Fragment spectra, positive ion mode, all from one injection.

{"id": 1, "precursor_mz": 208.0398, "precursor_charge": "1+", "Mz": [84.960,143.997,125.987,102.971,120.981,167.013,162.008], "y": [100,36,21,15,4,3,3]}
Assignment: Probably not a sample metabolite as such: calcium adduct ion, CaC7H10N3O2+. Eluted at 7.0 min.

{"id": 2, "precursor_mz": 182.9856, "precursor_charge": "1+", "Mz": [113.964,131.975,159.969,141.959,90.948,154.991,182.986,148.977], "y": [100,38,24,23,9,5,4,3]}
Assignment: Reads as inorganic or metal-containing ion. Eluted at 7.1 min.

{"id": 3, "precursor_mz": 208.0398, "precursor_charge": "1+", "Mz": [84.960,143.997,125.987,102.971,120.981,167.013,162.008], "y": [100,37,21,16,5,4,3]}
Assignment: Probably not a sample metabolite as such: calcium adduct ion, CaC7H10N3O2+. Eluted at 6.9 min.

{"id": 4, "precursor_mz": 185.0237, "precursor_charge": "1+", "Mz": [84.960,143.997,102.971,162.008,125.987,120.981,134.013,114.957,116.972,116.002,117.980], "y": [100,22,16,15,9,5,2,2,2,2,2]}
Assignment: Probably not a sample metabolite as such: calcium adduct ion, CaC5H9N2O3+. Eluted at 6.8 min.

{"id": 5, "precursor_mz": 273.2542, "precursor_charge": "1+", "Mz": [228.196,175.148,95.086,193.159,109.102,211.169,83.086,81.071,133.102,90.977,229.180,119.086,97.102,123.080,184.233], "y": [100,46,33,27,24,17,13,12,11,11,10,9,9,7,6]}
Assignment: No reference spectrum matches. Formula candidates: C15H33N2O2+, score 0.45. Losses from the precursor: C2H7N to 228.196. By mass alone: 109.102 C8H13+, 97.102 C7H13+, 95.086 C7H11+, 83.086 C6H11+, 81.071 C6H9+. Eluted at 6.8 min.

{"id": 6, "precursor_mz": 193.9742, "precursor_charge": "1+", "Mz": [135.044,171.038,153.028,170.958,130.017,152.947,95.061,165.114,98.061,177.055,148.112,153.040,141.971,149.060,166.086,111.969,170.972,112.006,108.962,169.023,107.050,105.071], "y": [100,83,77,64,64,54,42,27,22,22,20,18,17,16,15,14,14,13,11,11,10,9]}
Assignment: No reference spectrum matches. No confident formula. Eluted at 7.0 min.

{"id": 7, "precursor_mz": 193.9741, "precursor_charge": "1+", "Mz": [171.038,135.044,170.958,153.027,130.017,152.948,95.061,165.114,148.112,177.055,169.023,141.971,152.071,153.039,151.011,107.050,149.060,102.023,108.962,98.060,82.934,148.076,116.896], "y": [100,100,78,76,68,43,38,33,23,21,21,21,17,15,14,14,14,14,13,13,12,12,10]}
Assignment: Reads as inorganic or metal-containing ion. A better scan would help confirm this. Eluted at 7.1 min.

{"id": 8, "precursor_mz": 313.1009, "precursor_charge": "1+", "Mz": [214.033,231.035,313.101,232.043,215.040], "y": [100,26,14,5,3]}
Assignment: Tentative composition C17H17N2O2S+. Eluted at 6.8 min.

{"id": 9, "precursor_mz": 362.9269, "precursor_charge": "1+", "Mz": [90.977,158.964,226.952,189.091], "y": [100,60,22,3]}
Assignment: Reads as inorganic or metal-containing ion. Eluted at 6.8 min.

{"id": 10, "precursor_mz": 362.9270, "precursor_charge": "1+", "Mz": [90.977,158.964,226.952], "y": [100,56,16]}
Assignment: Probably not a sample metabolite as such: salt cluster ion, C5H5O10Na6+. Eluted at 7.0 min.

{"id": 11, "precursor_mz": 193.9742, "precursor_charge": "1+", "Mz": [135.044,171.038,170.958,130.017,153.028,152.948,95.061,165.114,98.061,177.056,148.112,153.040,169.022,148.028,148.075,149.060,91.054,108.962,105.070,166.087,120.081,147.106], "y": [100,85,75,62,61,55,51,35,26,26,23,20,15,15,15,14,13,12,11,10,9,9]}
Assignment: Reads as inorganic or metal-containing ion. A better scan would help confirm this. Eluted at 7.2 min.

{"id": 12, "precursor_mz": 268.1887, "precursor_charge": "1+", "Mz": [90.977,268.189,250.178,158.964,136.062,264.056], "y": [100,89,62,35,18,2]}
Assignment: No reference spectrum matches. No confident formula. Losses from the precursor: H2O to 250.178. By mass alone: 136.062 C5H6N5+. Eluted at 6.9 min.

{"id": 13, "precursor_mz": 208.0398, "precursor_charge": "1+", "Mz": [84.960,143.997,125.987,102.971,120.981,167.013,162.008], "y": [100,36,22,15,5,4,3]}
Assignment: Probably not a sample metabolite as such: calcium adduct ion, CaC7H10N3O2+. Eluted at 7.0 min.

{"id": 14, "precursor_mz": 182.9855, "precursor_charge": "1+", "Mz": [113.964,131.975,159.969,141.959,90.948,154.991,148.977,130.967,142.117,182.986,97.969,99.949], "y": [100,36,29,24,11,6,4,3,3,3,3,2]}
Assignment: Reads as inorganic or metal-containing ion. Eluted at 6.9 min.

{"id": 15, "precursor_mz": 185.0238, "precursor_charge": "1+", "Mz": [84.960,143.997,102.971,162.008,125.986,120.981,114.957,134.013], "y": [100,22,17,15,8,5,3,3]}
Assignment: Probably not a sample metabolite as such: calcium adduct ion, CaC5H9N2O3+. Eluted at 7.0 min.

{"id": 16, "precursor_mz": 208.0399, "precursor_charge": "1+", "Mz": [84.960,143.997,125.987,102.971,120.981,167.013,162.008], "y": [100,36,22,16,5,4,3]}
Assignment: Probably not a sample metabolite as such: calcium adduct ion, CaC7H10N3O2+. Eluted at 7.2 min.

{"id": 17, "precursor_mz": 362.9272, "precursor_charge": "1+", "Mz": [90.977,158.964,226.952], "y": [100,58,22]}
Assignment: Reads as inorganic or metal-containing ion. Eluted at 6.9 min.

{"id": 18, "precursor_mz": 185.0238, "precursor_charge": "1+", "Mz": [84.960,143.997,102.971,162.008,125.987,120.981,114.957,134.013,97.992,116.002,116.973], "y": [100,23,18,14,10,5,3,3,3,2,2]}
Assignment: Probably not a sample metabolite as such: calcium adduct ion, CaC5H9N2O3+. Eluted at 6.9 min.

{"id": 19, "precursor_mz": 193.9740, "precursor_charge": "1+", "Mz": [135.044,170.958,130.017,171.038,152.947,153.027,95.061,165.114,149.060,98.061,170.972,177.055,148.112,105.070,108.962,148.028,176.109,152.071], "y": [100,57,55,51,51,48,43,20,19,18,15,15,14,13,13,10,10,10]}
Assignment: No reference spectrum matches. No confident formula. Eluted at 6.9 min.

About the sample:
Organism: Mus musculus
Mass spectrometer: Q Exactive
Study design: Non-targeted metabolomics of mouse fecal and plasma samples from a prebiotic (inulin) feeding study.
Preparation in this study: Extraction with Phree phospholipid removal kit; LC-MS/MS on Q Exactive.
Treatment: inulin prebiotic
Material: plasma
Extract: Phree phospholipid removal kit
Data set: Plasma and Fecal Samples
